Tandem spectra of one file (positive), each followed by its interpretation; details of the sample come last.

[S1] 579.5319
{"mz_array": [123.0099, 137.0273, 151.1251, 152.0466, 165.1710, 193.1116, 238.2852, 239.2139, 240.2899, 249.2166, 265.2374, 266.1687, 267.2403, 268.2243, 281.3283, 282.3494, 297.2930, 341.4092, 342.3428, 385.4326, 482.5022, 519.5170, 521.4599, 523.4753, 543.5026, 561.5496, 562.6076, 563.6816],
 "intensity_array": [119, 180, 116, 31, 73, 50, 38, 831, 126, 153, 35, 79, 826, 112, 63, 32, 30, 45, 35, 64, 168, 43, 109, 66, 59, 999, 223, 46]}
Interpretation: The ion is C37H71O4+. This scan alone may not settle the call. Observed at 3149 s.

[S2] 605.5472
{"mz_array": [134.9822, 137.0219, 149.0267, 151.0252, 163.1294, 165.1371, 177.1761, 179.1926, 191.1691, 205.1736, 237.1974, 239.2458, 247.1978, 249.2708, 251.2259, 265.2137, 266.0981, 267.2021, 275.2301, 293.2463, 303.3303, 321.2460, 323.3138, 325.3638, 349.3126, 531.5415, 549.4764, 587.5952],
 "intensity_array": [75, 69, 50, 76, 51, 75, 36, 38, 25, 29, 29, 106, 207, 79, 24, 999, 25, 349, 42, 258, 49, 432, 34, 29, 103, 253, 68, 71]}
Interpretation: The ion is C39H73O4+. This scan alone may not settle the call. Observed at 3151 s.

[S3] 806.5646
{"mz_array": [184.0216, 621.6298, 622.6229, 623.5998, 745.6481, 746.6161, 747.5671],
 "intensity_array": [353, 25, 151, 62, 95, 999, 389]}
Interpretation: Ion formula probably C46H81NO8P+. This scan alone may not settle the call. Much of the strong signal is not assigned to this ion. Observed at 3152 s.

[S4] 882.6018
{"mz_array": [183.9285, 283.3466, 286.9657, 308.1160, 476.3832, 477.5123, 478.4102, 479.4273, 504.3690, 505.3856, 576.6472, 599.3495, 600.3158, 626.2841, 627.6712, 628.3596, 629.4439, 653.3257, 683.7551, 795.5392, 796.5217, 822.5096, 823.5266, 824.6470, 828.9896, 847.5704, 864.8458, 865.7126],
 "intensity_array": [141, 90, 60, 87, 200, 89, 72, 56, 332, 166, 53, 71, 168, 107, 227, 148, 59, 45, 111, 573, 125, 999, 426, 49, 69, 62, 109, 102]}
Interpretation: Ion formula probably C45H89NO13P+. Another ion of the same compound would help confirm this. Observed at 3154 s.

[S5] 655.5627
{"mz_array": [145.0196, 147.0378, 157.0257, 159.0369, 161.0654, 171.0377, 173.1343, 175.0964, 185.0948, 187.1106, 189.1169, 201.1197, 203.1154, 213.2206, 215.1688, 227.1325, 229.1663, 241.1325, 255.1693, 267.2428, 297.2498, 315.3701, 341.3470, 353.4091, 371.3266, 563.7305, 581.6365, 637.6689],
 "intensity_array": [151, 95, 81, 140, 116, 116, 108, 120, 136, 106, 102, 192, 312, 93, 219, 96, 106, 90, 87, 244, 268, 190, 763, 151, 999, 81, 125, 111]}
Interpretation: Ion formula probably C43H75O4+. Much of the strong signal is not assigned to this ion. Observed at 3159 s.

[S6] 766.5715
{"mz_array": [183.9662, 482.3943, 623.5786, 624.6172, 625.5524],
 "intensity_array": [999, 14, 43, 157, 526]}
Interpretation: Ion formula probably C44H81NO7P+. Much of the strong signal is not assigned to this ion. Observed at 3161 s.

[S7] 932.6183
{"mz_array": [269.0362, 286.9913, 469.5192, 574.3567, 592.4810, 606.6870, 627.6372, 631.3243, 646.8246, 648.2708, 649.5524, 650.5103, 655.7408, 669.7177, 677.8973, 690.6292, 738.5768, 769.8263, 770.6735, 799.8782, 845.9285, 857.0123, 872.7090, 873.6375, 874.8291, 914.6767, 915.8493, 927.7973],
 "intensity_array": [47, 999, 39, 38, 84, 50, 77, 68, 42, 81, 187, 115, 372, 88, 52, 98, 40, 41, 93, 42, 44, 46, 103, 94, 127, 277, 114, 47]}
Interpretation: Ion formula probably C49H91NO13P+. Estimated probability 0.58. Observed at 3161 s.
Assigned peaks: 269.0362 C15H10O3P+ | 286.9913 C9H5NO10+• | 631.3243 C31H52O11P+ | 649.5524 C37H78O6P+ | 650.5103 C35H73NO7P+

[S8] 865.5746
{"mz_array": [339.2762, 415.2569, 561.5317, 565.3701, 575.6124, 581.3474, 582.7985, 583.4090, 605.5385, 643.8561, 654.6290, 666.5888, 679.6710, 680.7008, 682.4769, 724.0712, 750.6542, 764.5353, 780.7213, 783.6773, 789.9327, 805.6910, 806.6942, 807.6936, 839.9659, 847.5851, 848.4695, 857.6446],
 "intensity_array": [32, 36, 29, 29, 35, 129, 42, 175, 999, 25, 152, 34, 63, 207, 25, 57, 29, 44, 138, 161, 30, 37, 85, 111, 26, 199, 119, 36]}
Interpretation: Ion formula probably C45H86O13P+. Another ion of the same compound would help confirm this. Observed at 3166 s.

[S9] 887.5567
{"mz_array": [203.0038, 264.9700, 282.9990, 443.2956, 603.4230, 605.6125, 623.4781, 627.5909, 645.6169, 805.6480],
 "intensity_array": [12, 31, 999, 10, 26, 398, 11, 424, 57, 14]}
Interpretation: Ion formula probably C45H85NaO13P+. This scan alone may not settle the call. Estimated probability 0.70. Observed at 3171 s.
Assigned peaks: 627.5909 C39H79O5+

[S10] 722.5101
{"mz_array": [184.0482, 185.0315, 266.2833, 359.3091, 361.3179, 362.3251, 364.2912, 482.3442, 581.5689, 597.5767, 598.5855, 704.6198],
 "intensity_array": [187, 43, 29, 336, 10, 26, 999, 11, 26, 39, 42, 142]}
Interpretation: The ion is C41H73NO7P+. This scan alone may not settle the call. Observed at 3182 s.

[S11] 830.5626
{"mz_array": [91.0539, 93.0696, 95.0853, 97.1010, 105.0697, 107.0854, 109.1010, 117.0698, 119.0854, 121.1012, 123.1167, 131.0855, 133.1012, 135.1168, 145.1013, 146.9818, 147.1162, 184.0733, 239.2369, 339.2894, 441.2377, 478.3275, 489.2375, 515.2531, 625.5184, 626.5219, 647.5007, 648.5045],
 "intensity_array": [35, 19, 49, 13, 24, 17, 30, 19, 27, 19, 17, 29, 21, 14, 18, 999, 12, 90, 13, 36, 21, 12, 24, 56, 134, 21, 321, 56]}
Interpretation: C46H82NNaO8P+; most likely C46H82NO8P as [M+Na]+. No structure assigned. Class: Glycerophospholipids. Estimated probability 0.74. Observed at 3184 s.
Assigned peaks: 95.0853 C7H11+ | 146.9818 C2H5NaO4P+ | 515.2531 C27H41NaO6P+

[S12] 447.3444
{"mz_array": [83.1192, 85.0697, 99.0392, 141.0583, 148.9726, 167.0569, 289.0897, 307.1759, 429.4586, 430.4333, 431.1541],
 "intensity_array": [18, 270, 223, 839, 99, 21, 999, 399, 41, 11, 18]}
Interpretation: Ion formula probably C28H47O4+. This scan alone may not settle the call. Much of the strong signal is not assigned to this ion. Observed at 3188 s.

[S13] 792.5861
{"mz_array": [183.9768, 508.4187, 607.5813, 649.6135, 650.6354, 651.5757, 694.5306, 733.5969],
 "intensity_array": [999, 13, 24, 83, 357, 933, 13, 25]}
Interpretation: Ion formula probably C46H83NO7P+. Observed at 3188 s.

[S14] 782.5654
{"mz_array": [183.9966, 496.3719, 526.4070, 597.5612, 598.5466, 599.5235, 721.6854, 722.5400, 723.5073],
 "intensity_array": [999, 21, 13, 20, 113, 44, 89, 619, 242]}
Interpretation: Ion formula probably C44H81NO8P+. Much of the strong signal is not assigned to this ion. Observed at 3192 s.

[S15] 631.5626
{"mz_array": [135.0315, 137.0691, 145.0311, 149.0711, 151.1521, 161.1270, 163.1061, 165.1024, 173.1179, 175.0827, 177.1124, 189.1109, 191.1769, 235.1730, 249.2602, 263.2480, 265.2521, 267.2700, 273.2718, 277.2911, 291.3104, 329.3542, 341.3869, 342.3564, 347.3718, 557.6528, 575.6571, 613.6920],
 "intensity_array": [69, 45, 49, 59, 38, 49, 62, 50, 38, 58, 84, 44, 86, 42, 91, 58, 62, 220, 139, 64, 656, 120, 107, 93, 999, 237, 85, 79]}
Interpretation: The ion is C41H75O4+. This scan alone may not settle the call. Much of the strong signal is not assigned to this ion. Observed at 3204 s.

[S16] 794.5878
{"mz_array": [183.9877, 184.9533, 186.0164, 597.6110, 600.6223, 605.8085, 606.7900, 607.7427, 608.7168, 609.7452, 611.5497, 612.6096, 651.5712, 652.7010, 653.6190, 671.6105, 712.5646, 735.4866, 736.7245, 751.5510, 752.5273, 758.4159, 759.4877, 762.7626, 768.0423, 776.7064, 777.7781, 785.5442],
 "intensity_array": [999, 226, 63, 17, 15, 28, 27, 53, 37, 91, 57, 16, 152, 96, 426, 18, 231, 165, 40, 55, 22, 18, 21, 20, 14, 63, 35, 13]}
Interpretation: Ion formula probably C42H85NO10P+. This scan alone may not settle the call. Estimated probability 0.72. Observed at 3206 s.
Assigned peaks: 186.0164 C3H9NO6P+ | 611.5497 C38H76O3P+ (C4H9NO7 lost) | 712.5646 C41H79NO6P+ (CH6O4 lost)

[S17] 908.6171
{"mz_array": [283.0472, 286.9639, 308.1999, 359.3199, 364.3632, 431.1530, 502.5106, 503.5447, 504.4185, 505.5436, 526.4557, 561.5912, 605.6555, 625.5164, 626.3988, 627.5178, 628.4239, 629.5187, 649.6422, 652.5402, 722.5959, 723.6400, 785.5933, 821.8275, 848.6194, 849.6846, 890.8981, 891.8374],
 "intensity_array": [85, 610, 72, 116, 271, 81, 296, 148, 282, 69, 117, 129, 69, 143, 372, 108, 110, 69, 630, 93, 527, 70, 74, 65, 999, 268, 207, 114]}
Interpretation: Ion formula probably C47H91NO13P+. This scan alone may not settle the call. Observed at 3208 s.

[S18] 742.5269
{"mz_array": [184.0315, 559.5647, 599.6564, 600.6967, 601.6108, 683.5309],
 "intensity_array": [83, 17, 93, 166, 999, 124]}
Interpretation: Ion formula probably C41H75NO8P+. The selected precursor is its M+2 isotope peak. Observed at 3212 s.

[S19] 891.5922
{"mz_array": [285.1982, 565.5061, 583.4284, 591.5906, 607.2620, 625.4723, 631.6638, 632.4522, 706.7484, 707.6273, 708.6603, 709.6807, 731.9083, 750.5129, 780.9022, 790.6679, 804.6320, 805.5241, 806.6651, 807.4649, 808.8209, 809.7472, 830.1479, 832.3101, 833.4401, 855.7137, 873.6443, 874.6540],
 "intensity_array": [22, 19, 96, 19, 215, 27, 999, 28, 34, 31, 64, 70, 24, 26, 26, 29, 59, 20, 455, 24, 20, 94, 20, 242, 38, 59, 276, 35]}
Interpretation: Ion formula probably C47H88O13P+. Another ion of the same compound would help confirm this. Much of the strong signal is not assigned to this ion. Observed at 3218 s.

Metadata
Organism or sample type: Homo sapiens
Acquired on: LTQ Orbitrap Velos
Study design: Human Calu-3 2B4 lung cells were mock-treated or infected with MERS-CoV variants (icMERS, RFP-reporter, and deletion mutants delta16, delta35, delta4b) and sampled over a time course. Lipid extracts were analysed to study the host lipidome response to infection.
Material: Calu-3 2B4 cells
Time: 7 hours
Method: lipidomics, positive mode
Treatment: icMERS-CoV infection
Project: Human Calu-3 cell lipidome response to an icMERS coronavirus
